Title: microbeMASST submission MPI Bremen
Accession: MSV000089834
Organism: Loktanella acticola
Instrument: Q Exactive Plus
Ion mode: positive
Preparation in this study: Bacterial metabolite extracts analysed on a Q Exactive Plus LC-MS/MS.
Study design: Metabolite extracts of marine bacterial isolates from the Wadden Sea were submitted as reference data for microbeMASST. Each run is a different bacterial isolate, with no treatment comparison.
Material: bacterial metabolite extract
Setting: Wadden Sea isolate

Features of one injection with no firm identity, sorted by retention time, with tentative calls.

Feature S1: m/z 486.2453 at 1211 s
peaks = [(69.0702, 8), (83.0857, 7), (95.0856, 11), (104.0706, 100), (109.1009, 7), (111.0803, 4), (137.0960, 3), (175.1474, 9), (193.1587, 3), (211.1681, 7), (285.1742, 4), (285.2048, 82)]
Fragments with one fitting formula: 109.1009 C8H13+, 104.0706 C4H10NO2+, 95.0856 C7H11+, 83.0857 C6H11+, 69.0702 C5H9+. Candidate ion formulas, none certain: C27H36NO7+ (score 0.30, explains 86%). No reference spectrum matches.

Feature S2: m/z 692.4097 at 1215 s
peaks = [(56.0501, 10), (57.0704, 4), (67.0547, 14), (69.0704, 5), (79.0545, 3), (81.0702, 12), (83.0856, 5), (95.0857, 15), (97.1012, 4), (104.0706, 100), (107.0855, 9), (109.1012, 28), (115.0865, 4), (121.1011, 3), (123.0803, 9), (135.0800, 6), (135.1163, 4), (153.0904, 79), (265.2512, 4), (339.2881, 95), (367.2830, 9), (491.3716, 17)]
Fragments with one fitting formula: 135.0800 C9H11O+, 123.0803 C8H11O+, 109.1012 C8H13+, 107.0855 C8H11+, 104.0706 C4H10NO2+, 95.0857 C7H11+, 83.0856 C6H11+, 81.0702 C6H9+, 67.0547 C5H7+. Candidate ion formulas, none certain: C34H63NO11P+ (score 0.43, explains 93%). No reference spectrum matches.

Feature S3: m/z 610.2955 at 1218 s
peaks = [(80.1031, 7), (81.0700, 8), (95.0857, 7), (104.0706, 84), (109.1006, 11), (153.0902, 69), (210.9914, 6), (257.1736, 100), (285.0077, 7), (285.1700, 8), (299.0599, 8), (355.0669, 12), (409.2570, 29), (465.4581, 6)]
Fragments with one fitting formula: 109.1006 C8H13+, 104.0706 C4H10NO2+, 95.0857 C7H11+, 81.0700 C6H9+. Candidate ion formulas, none certain: C27H49NO12P+ (score 0.41, explains 87%); C32H45NNaO9+ (score 0.26, explains 87%). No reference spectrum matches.

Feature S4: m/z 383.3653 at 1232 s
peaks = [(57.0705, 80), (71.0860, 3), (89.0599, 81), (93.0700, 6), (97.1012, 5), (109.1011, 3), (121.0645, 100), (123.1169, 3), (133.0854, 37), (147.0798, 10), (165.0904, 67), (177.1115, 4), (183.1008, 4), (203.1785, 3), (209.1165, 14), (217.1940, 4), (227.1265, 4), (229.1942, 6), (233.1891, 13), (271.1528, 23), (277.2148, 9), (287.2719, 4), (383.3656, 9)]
Ion formula C28H47+; adduct and structure open. A better scan would help confirm this. Some main peaks are unassigned, so the spectrum may be mixed.

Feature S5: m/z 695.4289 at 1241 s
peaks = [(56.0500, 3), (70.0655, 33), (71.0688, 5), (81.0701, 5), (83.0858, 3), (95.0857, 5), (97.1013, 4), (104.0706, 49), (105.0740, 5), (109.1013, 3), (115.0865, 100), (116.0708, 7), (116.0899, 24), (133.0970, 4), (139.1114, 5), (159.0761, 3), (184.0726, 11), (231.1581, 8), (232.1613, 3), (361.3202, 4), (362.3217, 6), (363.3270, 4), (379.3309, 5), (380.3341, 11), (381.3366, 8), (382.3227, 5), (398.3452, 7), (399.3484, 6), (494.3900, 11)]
Fragments with one fitting formula: 116.0708 C5H10NO2+, 115.0865 C5H11N2O+, 104.0706 C4H10NO2+, 70.0655 C4H8N+. Often a marker: 70.0655 (proline immonium); isomers are possible. Formula: undetermined. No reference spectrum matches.

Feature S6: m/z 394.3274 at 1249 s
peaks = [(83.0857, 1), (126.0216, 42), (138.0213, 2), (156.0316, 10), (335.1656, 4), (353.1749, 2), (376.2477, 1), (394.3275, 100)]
Ion formula C22H45NNaO3+; adduct and structure open. Another ion of the same compound would help confirm this.

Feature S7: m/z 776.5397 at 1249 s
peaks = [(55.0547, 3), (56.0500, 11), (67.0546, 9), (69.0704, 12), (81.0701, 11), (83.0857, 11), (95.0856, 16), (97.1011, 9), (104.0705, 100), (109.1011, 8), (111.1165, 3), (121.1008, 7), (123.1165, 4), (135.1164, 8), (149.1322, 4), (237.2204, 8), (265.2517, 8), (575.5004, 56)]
Fragments with one fitting formula: 135.1164 C10H15+, 121.1008 C9H13+, 109.1011 C8H13+, 104.0705 C4H10NO2+, 97.1011 C7H13+, 95.0856 C7H11+, 83.0857 C6H11+, 81.0701 C6H9+, 69.0704 C5H9+, 67.0546 C5H7+, 56.0500 C3H6N+. Formula: undetermined. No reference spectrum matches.

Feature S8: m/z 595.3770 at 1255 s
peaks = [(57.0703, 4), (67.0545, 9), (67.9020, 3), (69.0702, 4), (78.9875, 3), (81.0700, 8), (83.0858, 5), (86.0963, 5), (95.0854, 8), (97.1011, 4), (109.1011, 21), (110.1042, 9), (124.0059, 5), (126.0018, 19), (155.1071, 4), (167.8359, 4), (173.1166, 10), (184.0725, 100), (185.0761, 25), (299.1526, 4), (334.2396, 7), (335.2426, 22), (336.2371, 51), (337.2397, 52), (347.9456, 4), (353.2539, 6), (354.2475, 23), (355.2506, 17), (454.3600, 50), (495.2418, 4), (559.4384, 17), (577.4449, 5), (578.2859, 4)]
Ion formula C29H57NO9P+; adduct and structure open. What was isolated is the M+1 isotope of that ion.

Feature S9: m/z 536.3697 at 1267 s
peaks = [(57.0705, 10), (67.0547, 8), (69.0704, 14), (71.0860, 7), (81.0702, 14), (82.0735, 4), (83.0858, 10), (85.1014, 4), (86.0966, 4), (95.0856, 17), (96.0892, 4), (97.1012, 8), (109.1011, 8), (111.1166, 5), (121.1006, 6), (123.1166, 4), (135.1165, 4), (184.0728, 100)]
Fragments with one fitting formula: 121.1006 C9H13+, 109.1011 C8H13+, 97.1012 C7H13+, 95.0856 C7H11+, 83.0858 C6H11+, 81.0702 C6H9+, 71.0860 C5H11+, 69.0704 C5H9+, 67.0547 C5H7+. Candidate ion formulas, none certain: C34H50NO4+ (score 0.32, explains 82%); C27H55NO7P+ (score 0.14, explains 82%). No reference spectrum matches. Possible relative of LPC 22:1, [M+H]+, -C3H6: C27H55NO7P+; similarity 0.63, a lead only.

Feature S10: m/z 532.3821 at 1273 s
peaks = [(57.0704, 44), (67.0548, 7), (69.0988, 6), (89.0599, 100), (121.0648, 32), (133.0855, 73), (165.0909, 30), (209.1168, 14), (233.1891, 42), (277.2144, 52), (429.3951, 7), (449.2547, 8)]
Likely CC(C)(C)CC(C)(C)c1ccc(OCCOCCOCCOCCOCCOCCOCCO)cc1 (C28H50O8, [M+NH4]+). Likely class: Benzene and substituted derivatives.
Annotated peaks: 233.1891 = C16H25O+ (*CCOc1ccc(C(C)(C)CC(C)(C)C)cc1); 209.1168 = C12H17O3+; 165.0909 = C10H13O2+; 121.0648 = C8H9O+; 67.0548 = C5H7+; 57.0704 = C4H9+ (*C(C)(C)C)
Possible structures for C28H50O8 [M+NH4]+ (probability): CC(C)(C)CC(C)(C)c1ccc(OCCOCCOCCOCCOCCOCCOCCO)cc1: 0.77; none of these: 0.23

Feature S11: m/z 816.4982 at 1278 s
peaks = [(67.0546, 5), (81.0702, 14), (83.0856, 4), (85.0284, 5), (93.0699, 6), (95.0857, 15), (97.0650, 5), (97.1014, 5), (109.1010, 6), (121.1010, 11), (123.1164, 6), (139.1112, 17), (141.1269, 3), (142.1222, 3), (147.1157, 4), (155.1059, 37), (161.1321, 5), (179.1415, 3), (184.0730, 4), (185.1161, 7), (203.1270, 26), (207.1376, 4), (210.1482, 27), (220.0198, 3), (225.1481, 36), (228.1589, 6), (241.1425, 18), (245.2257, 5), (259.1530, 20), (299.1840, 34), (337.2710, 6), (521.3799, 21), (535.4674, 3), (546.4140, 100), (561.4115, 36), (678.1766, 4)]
Fragments with one fitting formula: 139.1112 C9H15O+, 123.1164 C9H15+, 121.1010 C9H13+, 109.1010 C8H13+, 97.1014 C7H13+, 97.0650 C6H9O+, 95.0857 C7H11+, 93.0699 C7H9+, 85.0284 C4H5O2+, 81.0702 C6H9+. Formula: undetermined. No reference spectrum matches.

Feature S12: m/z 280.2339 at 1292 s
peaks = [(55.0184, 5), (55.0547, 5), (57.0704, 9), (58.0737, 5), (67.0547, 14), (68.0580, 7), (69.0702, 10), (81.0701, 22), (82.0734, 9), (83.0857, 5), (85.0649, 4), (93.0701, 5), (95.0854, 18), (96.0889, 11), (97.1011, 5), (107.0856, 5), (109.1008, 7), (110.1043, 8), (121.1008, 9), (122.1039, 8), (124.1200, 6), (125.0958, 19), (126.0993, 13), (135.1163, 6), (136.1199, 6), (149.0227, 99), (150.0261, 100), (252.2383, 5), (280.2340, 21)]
Fragments with one fitting formula: 69.0702 C5H9+, 67.0547 C5H7+, 57.0704 C4H9+. Formula: undetermined. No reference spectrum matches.

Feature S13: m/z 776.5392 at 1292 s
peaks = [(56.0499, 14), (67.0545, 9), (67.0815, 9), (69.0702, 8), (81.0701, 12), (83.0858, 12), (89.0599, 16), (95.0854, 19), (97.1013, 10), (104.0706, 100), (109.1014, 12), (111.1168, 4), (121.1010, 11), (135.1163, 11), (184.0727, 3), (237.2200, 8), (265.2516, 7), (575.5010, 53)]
Fragments with one fitting formula: 135.1163 C10H15+, 121.1010 C9H13+, 109.1014 C8H13+, 104.0706 C4H10NO2+, 97.1013 C7H13+, 95.0854 C7H11+, 89.0599 C4H9O2+, 83.0858 C6H11+, 81.0701 C6H9+, 69.0702 C5H9+, 67.0545 C5H7+, 56.0499 C3H6N+. Often a marker: 89.0599 (polyethylene glycol unit); isomers are possible. Formula: undetermined. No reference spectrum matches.

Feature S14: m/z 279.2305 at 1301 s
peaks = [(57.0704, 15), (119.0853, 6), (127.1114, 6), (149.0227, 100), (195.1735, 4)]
Ion formula C18H31O2+; adduct and structure open. Some main peaks are unassigned, so the spectrum may be mixed.

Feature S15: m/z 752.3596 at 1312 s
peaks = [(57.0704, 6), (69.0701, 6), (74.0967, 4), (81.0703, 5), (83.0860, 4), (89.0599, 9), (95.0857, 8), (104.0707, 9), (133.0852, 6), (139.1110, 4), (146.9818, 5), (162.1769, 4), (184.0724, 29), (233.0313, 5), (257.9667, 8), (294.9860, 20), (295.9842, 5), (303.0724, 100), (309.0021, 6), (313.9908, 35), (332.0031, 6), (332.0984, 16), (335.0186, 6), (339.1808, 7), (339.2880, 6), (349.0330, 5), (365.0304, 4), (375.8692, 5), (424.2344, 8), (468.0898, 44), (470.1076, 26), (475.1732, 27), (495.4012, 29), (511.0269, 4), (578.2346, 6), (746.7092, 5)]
Fragments with one fitting formula: 104.0707 C4H10NO2+, 95.0857 C7H11+, 89.0599 C4H9O2+, 81.0703 C6H9+, 69.0701 C5H9+. Formula: undetermined. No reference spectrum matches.

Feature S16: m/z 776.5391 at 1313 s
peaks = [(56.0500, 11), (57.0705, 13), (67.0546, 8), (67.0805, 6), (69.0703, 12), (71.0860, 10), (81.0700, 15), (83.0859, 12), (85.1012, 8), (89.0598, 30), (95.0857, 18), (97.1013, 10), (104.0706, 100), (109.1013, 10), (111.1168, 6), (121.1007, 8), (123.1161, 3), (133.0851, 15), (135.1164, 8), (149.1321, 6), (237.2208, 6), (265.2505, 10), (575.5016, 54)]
Fragments with one fitting formula: 149.1321 C11H17+, 135.1164 C10H15+, 121.1007 C9H13+, 111.1168 C8H15+, 109.1013 C8H13+, 104.0706 C4H10NO2+, 97.1013 C7H13+, 95.0857 C7H11+, 89.0598 C4H9O2+, 85.1012 C6H13+, 83.0859 C6H11+, 81.0700 C6H9+, 71.0860 C5H11+, 69.0703 C5H9+, 67.0546 C5H7+. Often a marker: 89.0598 (polyethylene glycol unit); isomers are possible. Formula: undetermined. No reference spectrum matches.
